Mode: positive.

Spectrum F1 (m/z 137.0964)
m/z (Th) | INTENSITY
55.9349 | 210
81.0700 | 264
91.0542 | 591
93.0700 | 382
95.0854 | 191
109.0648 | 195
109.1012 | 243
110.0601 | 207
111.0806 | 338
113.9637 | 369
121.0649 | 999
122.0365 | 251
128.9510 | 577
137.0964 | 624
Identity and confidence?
Mass differences fit CO to 109.1012, C2H4 to 109.0648, C2H2O to 95.0854, C2H6O to 91.0542. Assigned ions: 121.0649 C8H9O+, 91.0542 C7H7+. Ion formula probably C9H13O+. Confidence 0.73. Observed at 1.7 min.

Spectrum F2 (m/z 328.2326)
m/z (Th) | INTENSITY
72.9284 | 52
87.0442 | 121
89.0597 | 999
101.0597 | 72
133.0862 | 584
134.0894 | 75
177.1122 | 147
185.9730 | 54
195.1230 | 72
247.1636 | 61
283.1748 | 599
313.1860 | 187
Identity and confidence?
Mass differences fit C2H7N to 283.1748. [M+NH4]+ of C14H30O7; best candidate, uncertain: CCOCCOCCOCCOCCOCCOCCO. Likely class: Organooxygen compounds. Confidence 0.61. Observed at 1.8 min.
Candidates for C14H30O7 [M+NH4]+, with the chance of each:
  CCOCCOCCOCCOCCOCCOCCO, p=61%
  other, p=39%

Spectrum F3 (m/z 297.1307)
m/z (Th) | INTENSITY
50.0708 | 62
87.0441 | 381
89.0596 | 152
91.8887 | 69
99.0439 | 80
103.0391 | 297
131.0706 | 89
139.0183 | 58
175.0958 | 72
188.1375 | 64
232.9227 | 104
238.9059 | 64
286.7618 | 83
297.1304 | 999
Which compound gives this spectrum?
Ion formula probably C13H22NaO6+. This ion alone may not settle the call. Confidence 0.70. Observed at 1.9 min.

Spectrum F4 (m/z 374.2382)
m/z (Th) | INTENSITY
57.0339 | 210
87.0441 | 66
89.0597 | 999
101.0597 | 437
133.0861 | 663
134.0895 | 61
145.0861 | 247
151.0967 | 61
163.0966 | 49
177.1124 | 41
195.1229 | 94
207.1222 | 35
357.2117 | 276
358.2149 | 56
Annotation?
Mass differences fit NH3 to 357.2117. Tentatively 1,3-bis[2-[2-(2-hydroxyethoxy)ethoxy]ethoxy]propan-2-ol, OCCOCCOCCOCC(O)COCCOCCOCCO or a related isomer (C15H32O9, [M+NH4]+). Likely class: Glycerolipids. Confidence 0.50. Observed at 2.0 min.
Candidates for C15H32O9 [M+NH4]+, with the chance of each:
  1,3-bis[2-[2-(2-hydroxyethoxy)ethoxy]ethoxy]propan-2-ol, OCCOCCOCCOCC(O)COCCOCCOCCO, p=32%
  OCCOCCOCC(COCCOCCO)OCCOCCO, p=7%
  OCCOCCOCCOCCOCCOCCOCC(O)CO, p=4%
  other, p=57%

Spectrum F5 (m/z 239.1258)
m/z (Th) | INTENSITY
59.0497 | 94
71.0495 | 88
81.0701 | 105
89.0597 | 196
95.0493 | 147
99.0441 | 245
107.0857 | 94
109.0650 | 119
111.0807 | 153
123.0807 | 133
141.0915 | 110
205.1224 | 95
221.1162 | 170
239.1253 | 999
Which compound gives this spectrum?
Mass differences fit H2O to 221.1162. By mass alone: 141.0915 C8H13O2+, 111.0807 C7H11O+, 99.0441 C5H7O2+, 89.0597 C4H9O2+, 81.0701 C6H9+, 71.0495 C4H7O+. Often a marker: 89.0597 (polyethylene glycol unit); isomers are possible. Formula: undetermined. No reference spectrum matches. Observed at 2.1 min.

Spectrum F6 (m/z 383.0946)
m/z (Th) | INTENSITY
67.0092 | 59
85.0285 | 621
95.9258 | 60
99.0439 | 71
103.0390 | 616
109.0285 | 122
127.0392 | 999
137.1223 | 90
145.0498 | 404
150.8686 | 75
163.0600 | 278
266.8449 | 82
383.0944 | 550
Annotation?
Fragment formulas: 127.0392 C6H7O3+, 85.0285 C4H5O2+. Ion formula probably C15H20NaO10+. Confidence 0.74. Observed at 2.1 min.

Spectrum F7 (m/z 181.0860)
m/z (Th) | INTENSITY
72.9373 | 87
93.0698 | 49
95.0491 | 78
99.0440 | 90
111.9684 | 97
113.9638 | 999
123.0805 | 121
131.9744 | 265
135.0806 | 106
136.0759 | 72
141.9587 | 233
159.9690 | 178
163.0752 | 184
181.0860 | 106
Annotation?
Mass differences fit H2O to 163.0752, CH2O2 to 135.0806. Main product ions: 163.0752 C10H11O2+, 135.0806 C9H11O+, 123.0805 C8H11O+. Ion formula probably C10H13O3+. Much of the strong signal is not assigned to this ion. Observed at 2.1 min.

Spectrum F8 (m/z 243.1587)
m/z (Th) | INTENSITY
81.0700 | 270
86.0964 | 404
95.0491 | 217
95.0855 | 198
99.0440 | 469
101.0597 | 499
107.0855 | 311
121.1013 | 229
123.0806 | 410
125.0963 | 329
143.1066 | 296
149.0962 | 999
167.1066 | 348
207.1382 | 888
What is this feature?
Mass differences fit 2 H2O to 207.1382. By mass alone: 143.1066 C8H15O2+, 125.0963 C8H13O+, 123.0806 C8H11O+, 107.0855 C8H11+, 101.0597 C5H9O2+, 99.0440 C5H7O2+, 86.0964 C5H12N+, 81.0700 C6H9+. Often a marker: 86.0964 (leucine or isoleucine immonium); isomers are possible. Formula: undetermined. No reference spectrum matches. Observed at 2.3 min.

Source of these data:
Sample origin: Homo sapiens
Mass spectrometer: Q Exactive
Preparation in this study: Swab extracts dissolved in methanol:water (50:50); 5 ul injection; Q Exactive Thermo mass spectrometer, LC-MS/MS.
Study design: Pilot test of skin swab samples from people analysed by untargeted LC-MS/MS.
Material: skin swab
Method: Q Exactive, LC-MS/MS
Extract: methanol:water (50:50)
Dataset: CMI Loreal pilot swab samples test
MassIVE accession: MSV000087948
